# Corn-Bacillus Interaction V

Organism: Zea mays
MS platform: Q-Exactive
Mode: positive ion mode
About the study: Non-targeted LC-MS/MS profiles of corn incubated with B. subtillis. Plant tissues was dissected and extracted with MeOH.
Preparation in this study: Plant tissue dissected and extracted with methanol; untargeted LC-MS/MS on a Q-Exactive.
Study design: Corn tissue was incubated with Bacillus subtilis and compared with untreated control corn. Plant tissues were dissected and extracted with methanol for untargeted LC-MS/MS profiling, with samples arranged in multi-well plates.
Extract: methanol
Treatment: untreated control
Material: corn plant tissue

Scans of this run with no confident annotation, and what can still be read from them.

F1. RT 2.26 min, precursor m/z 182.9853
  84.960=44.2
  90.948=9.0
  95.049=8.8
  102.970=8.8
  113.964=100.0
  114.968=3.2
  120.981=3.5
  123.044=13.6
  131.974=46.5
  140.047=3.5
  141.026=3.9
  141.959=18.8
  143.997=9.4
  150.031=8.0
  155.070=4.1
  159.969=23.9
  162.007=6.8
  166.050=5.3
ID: Reads as inorganic or metal-containing ion. Confidence 0.80.

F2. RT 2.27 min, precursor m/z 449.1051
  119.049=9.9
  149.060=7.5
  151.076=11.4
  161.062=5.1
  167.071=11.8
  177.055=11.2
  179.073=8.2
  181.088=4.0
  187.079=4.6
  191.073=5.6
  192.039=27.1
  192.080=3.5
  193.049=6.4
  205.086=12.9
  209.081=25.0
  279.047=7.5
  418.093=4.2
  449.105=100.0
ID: Fragments with one fitting formula: 151.076 C9H11O2+.

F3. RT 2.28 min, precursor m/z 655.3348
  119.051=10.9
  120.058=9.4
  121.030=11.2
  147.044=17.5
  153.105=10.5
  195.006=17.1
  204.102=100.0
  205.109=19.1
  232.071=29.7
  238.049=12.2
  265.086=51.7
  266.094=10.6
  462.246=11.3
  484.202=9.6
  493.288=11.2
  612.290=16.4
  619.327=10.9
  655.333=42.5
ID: Tentative composition C33H51O13+. This spectrum alone may not be enough to confirm it.

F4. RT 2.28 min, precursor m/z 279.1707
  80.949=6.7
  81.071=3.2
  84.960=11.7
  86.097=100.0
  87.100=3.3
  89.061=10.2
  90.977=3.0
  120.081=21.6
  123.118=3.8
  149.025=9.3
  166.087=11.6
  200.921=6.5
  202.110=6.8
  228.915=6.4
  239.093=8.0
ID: [M+H]+ of C15H22N2O3; a weak lead is H-Leu-Phe-OH, CC(C)CC(N)C(=O)NC(Cc1ccccc1)C(=O)O or something close to it. Class: Carboxylic acids and derivatives. A better scan would help confirm this. Confidence 0.54.
Chance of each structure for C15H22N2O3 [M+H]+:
  H-Leu-Phe-OH, CC(C)CC(N)C(=O)NC(Cc1ccccc1)C(=O)O: 29%
  H-Ile-Phe, CCC(C)C(N)C(=O)NC(Cc1ccccc1)C(=O)O: 4%
  other: 67%

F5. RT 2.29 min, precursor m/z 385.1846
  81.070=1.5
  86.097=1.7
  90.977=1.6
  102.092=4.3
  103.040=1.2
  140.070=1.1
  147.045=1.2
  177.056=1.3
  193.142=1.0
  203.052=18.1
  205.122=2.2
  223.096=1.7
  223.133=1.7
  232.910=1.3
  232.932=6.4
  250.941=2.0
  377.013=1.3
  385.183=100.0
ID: Neutral losses: C6H12O6 to 205.122. Fragments with one fitting formula: 102.092 C5H12NO+, 86.097 C5H12N+, 81.070 C6H9+.

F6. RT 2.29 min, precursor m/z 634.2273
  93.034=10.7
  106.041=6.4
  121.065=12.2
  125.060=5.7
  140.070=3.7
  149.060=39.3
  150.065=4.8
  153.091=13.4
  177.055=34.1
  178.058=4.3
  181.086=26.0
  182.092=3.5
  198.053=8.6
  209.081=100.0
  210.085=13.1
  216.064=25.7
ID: Fragments with one fitting formula: 125.060 C7H9O2+, 121.065 C8H9O+, 93.034 C6H5O+.

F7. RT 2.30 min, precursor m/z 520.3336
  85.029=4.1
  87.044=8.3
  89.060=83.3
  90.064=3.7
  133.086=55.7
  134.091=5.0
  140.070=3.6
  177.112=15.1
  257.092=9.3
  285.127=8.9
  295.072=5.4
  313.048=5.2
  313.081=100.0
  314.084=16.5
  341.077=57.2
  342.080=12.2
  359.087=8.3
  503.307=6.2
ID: The ion is C22H50NO12+. A better scan would help confirm this. Much of the strong signal is not assigned to this ion.

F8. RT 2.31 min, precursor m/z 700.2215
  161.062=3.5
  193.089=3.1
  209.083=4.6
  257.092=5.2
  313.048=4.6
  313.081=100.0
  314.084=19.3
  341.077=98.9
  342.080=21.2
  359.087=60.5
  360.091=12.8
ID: Tentative composition C29H38N3O17+. Confidence 0.57.
